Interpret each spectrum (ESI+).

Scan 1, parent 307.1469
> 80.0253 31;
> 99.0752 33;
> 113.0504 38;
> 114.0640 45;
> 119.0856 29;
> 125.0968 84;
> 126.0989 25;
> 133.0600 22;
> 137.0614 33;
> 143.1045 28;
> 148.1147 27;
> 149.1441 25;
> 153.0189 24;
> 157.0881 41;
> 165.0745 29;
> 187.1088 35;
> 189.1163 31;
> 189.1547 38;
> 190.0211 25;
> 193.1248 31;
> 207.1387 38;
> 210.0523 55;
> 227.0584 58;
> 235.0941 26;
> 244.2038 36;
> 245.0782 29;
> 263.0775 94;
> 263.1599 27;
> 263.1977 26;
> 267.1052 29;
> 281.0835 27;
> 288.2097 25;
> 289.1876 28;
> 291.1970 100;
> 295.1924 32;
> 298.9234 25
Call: Best ion formula, uncertain: C24H19+. May be an in-source fragment. Much of the strong signal is not assigned to this ion. It comes off at 309 s.

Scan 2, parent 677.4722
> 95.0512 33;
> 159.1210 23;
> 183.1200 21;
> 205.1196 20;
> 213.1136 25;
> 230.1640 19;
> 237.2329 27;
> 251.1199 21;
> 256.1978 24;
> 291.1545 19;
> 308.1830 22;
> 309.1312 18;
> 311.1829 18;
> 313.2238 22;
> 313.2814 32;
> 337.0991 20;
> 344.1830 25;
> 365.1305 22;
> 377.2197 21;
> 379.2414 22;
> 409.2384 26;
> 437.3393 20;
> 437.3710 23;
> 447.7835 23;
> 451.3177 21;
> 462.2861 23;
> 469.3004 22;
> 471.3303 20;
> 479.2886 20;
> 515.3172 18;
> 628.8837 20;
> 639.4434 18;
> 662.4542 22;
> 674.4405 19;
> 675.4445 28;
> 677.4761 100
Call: Best ion formula, uncertain: C34H70NaO11+. Another ion of the same compound would help confirm this. It comes off at 437 s.

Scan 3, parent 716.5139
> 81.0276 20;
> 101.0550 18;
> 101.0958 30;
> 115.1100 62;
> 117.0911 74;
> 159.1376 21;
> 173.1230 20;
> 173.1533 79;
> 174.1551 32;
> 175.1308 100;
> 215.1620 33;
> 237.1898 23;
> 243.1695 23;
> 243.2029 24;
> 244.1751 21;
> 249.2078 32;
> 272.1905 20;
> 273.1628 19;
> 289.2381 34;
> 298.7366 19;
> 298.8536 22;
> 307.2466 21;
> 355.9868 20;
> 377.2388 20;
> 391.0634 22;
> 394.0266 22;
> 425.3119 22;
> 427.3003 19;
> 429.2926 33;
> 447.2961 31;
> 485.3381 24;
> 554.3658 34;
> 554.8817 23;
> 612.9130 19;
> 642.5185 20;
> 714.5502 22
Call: Best ion formula, uncertain: C35H74NO13+. This spectrum alone may not be enough to confirm it. It comes off at 565 s.

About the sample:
MS platform: maXis
Method: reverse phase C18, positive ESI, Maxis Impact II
Run type: blank
Study: Lululemon clothes study
